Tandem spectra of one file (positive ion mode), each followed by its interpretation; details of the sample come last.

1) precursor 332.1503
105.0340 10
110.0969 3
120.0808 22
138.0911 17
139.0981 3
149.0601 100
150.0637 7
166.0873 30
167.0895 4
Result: Best ion formula, uncertain: C18H22NO5+. This scan alone may not settle the call. tR 1.0 min.
Peak formulas, by exact mass: 166.0873 C9H12NO2+ (loss of C9H10O3) | 149.0601 C9H9O2+ (loss of C9H13NO3) | 138.0911 C8H12NO+ (loss of C10H10O4) | 120.0808 C8H10N+ | 105.0340 C7H5O+
Candidates for C18H18O5 [M+NH4]+, with the chance of each: Diethylene glycol dibenzoate, O=C(OCCOCCOC(=O)c1ccccc1)c1ccccc1, p=0.25 | something else, p=0.75

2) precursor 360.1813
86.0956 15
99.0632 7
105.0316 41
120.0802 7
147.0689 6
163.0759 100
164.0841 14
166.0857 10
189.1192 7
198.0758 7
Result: Likely formula C20H25NO5 ([M+H]+, ion C20H26NO5+). tR 1.0 min.
Peak formulas, by exact mass: 198.0758 C9H12NO4+ (loss of C11H14O) | 166.0857 C9H12NO2+ (loss of C11H14O3) | 164.0841 C10H12O2+• | 163.0759 C10H11O2+ (loss of C10H15NO3) | 120.0802 C8H10N+ | 86.0956 C5H12N+

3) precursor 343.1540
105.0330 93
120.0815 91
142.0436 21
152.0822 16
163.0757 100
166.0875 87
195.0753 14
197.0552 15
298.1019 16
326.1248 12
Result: Small ions: 152.0822 C7H10N3O+, 120.0815 C8H10N+. Often a marker: 120.0815 (phenylalanine immonium); isomers are possible. Ranked ion formulas (unconfirmed): C14H24N4O4P+ 0.16. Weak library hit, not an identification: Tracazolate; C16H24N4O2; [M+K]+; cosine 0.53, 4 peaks. tR 1.0 min.

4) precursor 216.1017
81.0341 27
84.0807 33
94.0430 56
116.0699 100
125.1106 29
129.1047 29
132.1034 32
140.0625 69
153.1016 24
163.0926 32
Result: Best ion formula, uncertain: C13H14NO2+. This scan alone may not settle the call. Some main peaks are unassigned, so the spectrum may be mixed. tR 1.0 min.

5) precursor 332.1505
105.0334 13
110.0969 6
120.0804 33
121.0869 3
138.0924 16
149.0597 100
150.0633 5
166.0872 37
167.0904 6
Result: Best ion formula, uncertain: C18H22NO5+. This scan alone may not settle the call. tR 1.0 min.
Peak formulas, by exact mass: 166.0872 C9H12NO2+ (loss of C9H10O3) | 149.0597 C9H9O2+ (loss of C9H13NO3) | 138.0924 C8H12NO+ (loss of C10H10O4) | 120.0804 C8H10N+ | 110.0969 C7H12N+ | 105.0334 C7H5O+
Candidates for C18H18O5 [M+NH4]+, with the chance of each: Diethylene glycol dibenzoate, O=C(OCCOCCOC(=O)c1ccccc1)c1ccccc1, p=0.25 | something else, p=0.75

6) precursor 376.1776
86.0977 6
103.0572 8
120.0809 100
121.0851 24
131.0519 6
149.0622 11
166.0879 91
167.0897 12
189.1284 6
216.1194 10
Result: Best ion formula, uncertain: C20H26NO6+. This scan alone may not settle the call. tR 1.0 min.

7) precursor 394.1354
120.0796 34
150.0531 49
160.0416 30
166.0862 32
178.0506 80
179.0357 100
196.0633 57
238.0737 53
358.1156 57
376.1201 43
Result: Best ion formula, uncertain: C15H24NO11+. This scan alone may not settle the call. tR 1.0 min.

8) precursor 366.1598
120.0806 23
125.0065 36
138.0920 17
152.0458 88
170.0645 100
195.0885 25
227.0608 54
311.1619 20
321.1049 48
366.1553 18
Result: Best ion formula, uncertain: C16H24N5O3S+. tR 1.0 min.
Peak formulas, by exact mass: 227.0608 C8H11N4O2S+ (loss of C8H13NO) | 195.0885 C8H11N4O2+ (loss of C8H13NOS) | 170.0645 C8H12NOS+ (loss of C8H12N4O2) | 152.0458 C6H6N3O2+ | 138.0920 C8H12NO+ | 125.0065 C6H5OS+ | 120.0806 C8H10N+
Candidates for C16H23N5O3S [M+H]+, with the chance of each: Cc1nnc(NCCSCc2ccc(CN(C)C)o2)c([N+](=O)[O-])c1C, p=0.10 | something else, p=0.90

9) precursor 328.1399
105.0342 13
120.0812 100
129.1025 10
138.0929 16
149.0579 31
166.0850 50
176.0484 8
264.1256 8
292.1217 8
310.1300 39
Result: Best ion formula, uncertain: C15H22NO7+. tR 1.0 min.
Peak formulas, by exact mass: 310.1300 C15H20NO6+ (loss of H2O) | 120.0812 C8H10N+ | 105.0342 C7H5O+

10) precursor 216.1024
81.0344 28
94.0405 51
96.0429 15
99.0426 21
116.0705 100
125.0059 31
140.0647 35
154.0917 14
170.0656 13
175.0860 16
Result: Best ion formula, uncertain: C13H14NO2+. tR 0.9 min.

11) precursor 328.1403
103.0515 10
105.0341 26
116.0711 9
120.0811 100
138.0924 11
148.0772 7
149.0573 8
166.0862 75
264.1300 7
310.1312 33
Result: Likely formula C15H21NO7 ([M+H]+, ion C15H22NO7+). tR 1.0 min.
Peak formulas, by exact mass: 166.0862 C9H12NO2+ (loss of C6H10O5) | 138.0924 C8H12NO+ (loss of C7H10O6) | 120.0811 C8H10N+ | 116.0711 C5H10NO2+ | 105.0341 C7H5O+

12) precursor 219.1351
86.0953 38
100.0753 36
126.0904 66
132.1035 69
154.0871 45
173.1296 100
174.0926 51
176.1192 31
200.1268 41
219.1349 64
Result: Best ion formula, uncertain: C9H19N2O4+. Some main peaks are unassigned, so the spectrum may be mixed. tR 0.9 min.

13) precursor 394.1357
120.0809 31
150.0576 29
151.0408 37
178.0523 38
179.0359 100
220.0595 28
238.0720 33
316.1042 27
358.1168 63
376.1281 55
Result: Best ion formula, uncertain: C15H24NO11+. This scan alone may not settle the call. tR 1.0 min.

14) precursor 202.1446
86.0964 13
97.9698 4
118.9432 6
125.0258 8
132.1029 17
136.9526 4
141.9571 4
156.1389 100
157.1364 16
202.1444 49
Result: Likely formula C10H19NO3 ([M+H]+, ion C10H20NO3+). Likely class: Carboxylic acids and derivatives. This scan alone may not settle the call. tR 1.0 min.
Peak formulas, by exact mass: 202.1444 C10H20NO3+ (precursor) | 156.1389 C9H18NO+ (loss of CH2O2) | 132.1029 C6H14NO2+ (loss of C4H6O) | 86.0964 C5H12N+ (loss of C5H8O3)

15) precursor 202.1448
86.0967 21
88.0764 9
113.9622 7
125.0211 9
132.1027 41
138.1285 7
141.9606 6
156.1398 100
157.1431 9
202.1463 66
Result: Losses from the precursor: CH2O2 to 156.1398. Small ions: 138.1285 C9H16N+, 132.1027 C6H14NO2+, 88.0764 C4H10NO+, 86.0967 C5H12N+. Often a marker: 86.0967 (leucine or isoleucine immonium); isomers are possible. No formula scored well. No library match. tR 0.9 min.

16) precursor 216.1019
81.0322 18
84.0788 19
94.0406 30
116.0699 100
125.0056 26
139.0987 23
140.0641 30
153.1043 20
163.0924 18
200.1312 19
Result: Best ion formula, uncertain: C13H14NO2+. This scan alone may not settle the call. tR 0.9 min.

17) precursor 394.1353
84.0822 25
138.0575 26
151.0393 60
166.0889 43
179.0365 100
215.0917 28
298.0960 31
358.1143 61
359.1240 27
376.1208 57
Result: Best ion formula, uncertain: C15H24NO11+. tR 0.9 min.

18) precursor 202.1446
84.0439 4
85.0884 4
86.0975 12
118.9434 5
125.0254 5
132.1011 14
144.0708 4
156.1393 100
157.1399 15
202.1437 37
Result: Likely formula C10H19NO3 ([M+H]+, ion C10H20NO3+). Likely class: Carboxylic acids and derivatives. This scan alone may not settle the call. tR 0.9 min.
Peak formulas, by exact mass: 202.1437 C10H20NO3+ (precursor) | 156.1393 C9H18NO+ (loss of CH2O2) | 86.0975 C5H12N+ (loss of C5H8O3)

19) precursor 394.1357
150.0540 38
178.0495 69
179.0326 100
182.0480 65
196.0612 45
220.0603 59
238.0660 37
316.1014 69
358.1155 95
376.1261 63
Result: Best ion formula, uncertain: C15H24NO11+. This scan alone may not settle the call. tR 0.9 min.

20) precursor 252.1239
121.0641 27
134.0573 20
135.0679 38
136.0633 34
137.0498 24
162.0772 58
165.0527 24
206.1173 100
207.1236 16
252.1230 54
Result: Likely formula C13H17NO4 ([M+H]+, ion C13H18NO4+). Likely class: Carboxylic acids and derivatives. tR 0.9 min.
Peak formulas, by exact mass: 252.1230 C13H18NO4+ (precursor) | 206.1173 C12H16NO2+ (loss of CH2O2) | 162.0772 C6H12NO4+ (loss of C7H6) | 135.0679 C8H9NO+• | 121.0641 C8H9O+ (loss of C5H9NO3)

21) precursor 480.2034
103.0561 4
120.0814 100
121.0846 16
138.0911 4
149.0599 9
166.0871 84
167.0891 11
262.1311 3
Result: Small ions: 166.0871 C9H12NO2+, 120.0814 C8H10N+. Often a marker: 120.0814 (phenylalanine immonium); isomers are possible. No formula scored well. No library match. tR 0.9 min.

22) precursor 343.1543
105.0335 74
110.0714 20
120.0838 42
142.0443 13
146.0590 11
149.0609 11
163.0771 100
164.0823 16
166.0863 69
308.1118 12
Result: Composition C20H23O5+; not identified further. Some main peaks are unassigned, so the spectrum may be mixed. tR 1.0 min.

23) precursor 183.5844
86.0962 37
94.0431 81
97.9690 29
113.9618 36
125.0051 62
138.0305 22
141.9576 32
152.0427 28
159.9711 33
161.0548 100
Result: No formula scored well. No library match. tR 1.0 min.

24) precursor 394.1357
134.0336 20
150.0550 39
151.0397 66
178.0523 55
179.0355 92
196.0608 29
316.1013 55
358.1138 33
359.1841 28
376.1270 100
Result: Best ion formula, uncertain: C15H24NO11+. This scan alone may not settle the call. tR 1.0 min.

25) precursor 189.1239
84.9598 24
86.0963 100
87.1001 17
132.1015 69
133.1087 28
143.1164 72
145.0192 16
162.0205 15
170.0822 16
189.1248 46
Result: Tentatively Gly-Leu, CC(C)CC(NC(=O)CN)C(=O)O or a related isomer (C8H16N2O3, [M+H]+). tR 1.1 min.

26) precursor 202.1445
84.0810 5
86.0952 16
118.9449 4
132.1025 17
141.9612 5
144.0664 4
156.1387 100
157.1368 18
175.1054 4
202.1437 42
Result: Likely formula C10H19NO3 ([M+H]+, ion C10H20NO3+). Likely class: Carboxylic acids and derivatives. This scan alone may not settle the call. tR 1.0 min.
Peak formulas, by exact mass: 202.1437 C10H20NO3+ (precursor) | 156.1387 C9H18NO+ (loss of CH2O2) | 132.1025 C6H14NO2+ (loss of C4H6O) | 84.0810 C5H10N+ (loss of C5H10O3)

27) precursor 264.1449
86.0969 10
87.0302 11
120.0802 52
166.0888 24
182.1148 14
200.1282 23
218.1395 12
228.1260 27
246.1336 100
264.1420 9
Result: Composition C11H22NO6+; not identified further. This scan alone may not settle the call. tR 1.1 min.
Peak formulas, by exact mass: 264.1420 C11H22NO6+ (precursor) | 246.1336 C11H20NO5+ (loss of H2O) | 218.1395 C10H20NO4+ (loss of CH2O2) | 200.1282 C10H18NO3+ (loss of CH2O2 + H2O) | 120.0802 C8H10N+ (loss of C3H12O6) | 86.0969 C5H12N+ (loss of C6H10O6)

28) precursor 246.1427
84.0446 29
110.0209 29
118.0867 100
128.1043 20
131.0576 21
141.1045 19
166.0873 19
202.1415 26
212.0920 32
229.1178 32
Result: Small ions: 118.0867 C5H12NO2+. No formula scored well. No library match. tR 1.0 min.

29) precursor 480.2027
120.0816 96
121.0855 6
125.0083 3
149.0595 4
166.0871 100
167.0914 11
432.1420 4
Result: Small ions: 166.0871 C9H12NO2+, 120.0816 C8H10N+. Often a marker: 120.0816 (phenylalanine immonium); isomers are possible. No formula scored well. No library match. tR 0.9 min.

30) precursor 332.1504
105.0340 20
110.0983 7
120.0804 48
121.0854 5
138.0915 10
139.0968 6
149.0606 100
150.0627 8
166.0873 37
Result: Best ion formula, uncertain: C18H22NO5+. This scan alone may not settle the call. tR 1.0 min.
Peak formulas, by exact mass: 166.0873 C9H12NO2+ (loss of C9H10O3) | 149.0606 C9H9O2+ (loss of C9H13NO3) | 138.0915 C8H12NO+ (loss of C10H10O4) | 120.0804 C8H10N+ | 105.0340 C7H5O+
Candidates for C18H18O5 [M+NH4]+, with the chance of each: Diethylene glycol dibenzoate, O=C(OCCOCCOC(=O)c1ccccc1)c1ccccc1, p=0.25 | something else, p=0.75

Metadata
Sample origin: Homo sapiens
MS platform: maXis
Material: stool
Clinical group: rotavirus vaccine responder
Extract: ethanol extraction
Recent antibiotic use: Never
Data set: CMI - UVA Fecal Metabolomics 10.11.2018
